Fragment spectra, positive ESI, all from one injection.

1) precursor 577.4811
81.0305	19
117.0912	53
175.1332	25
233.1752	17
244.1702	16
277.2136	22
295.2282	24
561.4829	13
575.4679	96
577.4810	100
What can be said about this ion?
Ion formula probably C36H65O5+. This scan alone may not settle the call. It comes off at 545 s.

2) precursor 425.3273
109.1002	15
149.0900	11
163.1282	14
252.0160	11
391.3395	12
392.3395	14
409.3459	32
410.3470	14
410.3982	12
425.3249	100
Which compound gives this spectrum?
Precursor loses H2S to 391.3395. No confident formula. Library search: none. It comes off at 473 s.

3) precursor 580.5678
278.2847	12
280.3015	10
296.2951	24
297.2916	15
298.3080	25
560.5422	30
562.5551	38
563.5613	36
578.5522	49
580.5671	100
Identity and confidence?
Ion formula probably C37H74NO3+. It comes off at 629 s.

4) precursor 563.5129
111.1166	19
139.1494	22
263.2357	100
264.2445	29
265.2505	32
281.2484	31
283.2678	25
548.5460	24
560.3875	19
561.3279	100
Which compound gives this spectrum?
By mass alone: 111.1166 C8H15+. No confident formula. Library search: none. It comes off at 622 s.

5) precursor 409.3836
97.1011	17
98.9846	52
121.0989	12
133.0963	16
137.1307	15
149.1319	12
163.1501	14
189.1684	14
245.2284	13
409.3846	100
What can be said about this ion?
Ion formula C30H49+; adduct and structure open. This scan alone may not settle the call. It comes off at 551 s.

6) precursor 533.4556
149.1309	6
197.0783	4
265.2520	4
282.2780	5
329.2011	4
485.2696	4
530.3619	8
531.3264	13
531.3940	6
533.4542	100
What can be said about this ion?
Ion formula probably C32H62NaO4+. Another ion of the same compound would help confirm this. It comes off at 611 s.

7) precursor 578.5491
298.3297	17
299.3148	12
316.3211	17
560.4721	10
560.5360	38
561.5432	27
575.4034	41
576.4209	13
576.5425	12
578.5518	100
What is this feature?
Ion formula probably C37H72NO3+. This scan alone may not settle the call. It comes off at 596 s.

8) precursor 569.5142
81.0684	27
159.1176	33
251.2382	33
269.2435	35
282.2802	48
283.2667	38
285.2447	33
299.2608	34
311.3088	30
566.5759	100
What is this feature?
Ion formula C35H69O5+; adduct and structure open. This scan alone may not settle the call. Much of the strong signal is not assigned to this ion. It comes off at 559 s.

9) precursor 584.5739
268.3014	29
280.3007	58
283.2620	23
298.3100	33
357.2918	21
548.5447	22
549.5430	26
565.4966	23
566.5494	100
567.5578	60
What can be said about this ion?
No confident formula. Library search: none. It comes off at 595 s.

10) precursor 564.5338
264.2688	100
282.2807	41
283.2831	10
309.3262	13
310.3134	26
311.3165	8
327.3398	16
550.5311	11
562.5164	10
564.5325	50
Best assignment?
Ion formula C36H70NO3+; adduct and structure open. This scan alone may not settle the call. It comes off at 529 s.

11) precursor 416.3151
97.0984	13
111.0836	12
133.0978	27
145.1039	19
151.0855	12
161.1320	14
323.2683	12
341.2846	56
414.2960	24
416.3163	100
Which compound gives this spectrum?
Ion formula probably C26H42NO3+. It comes off at 536 s.

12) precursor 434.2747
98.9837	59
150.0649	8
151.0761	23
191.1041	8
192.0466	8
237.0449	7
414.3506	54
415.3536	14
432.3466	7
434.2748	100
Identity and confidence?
No confident formula. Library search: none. It comes off at 468 s.

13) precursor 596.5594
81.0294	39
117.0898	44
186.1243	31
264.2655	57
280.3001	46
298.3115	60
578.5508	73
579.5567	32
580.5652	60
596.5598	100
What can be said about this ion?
Ion formula C37H74NO4+; adduct and structure open. This scan alone may not settle the call. It comes off at 555 s.

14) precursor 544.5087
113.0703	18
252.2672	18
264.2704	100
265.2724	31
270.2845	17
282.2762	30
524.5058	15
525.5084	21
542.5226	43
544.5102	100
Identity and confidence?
Ion formula probably C36H66NO2+. It comes off at 567 s.

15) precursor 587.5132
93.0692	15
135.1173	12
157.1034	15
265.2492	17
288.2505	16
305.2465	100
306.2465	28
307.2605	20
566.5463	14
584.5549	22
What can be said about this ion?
Ion formula probably C35H68N2NaO3+. Another ion of the same compound would help confirm this. It comes off at 601 s.
Peak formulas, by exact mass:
  93.0692: C7H9+
  135.1173: C10H15+
  265.2492: C16H34NaO+
  305.2465: C20H33O2+
  307.2605: C18H36NaO2+

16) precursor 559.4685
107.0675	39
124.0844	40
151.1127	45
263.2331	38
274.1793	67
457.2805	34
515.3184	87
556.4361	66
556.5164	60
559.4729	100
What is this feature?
Ion formula probably C34H64NaO4+. Another ion of the same compound would help confirm this. It comes off at 615 s.

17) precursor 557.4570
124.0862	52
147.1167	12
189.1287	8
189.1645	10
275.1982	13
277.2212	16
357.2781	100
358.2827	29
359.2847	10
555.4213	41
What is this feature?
Ion formula C36H61O4+; adduct and structure open. It comes off at 526 s.

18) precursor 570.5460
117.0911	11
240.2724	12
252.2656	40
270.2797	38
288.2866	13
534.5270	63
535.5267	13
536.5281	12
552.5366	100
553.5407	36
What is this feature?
Ion formula C35H72NO4+; adduct and structure open. It comes off at 520 s.

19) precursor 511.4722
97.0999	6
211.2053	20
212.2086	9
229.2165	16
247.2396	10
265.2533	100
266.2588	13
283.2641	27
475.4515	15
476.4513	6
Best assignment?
Ion formula C32H63O4+; adduct and structure open. It comes off at 611 s.

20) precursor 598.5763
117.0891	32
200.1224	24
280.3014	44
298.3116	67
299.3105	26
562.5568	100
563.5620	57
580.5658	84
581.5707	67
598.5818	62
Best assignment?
Precursor loses H2O to 580.5658. No confident formula. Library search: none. It comes off at 552 s.

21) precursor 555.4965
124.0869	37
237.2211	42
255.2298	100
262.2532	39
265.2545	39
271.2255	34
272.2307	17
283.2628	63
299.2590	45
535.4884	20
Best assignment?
Ion formula C34H67O5+; adduct and structure open. This scan alone may not settle the call. It comes off at 548 s.

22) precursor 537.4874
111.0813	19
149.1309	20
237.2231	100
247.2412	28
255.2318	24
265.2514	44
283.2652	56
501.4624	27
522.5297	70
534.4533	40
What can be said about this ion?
Ion formula probably C34H65O4+. It comes off at 613 s.

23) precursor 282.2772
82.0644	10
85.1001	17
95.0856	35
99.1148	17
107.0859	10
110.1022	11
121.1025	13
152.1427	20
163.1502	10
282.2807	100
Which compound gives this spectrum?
By mass alone: 152.1427 C10H18N+, 82.0644 C5H8N+. No confident formula. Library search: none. It comes off at 479 s.

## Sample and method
Organism: Homo sapiens
MS platform: maXis impact HD
Extract: 90% ethanol-water
Method: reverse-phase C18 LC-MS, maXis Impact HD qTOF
Material: stool (fecal swab)
Title: American Gut Phase 1 - Metabolomics
Tags: human, stool, fecal, metabolome
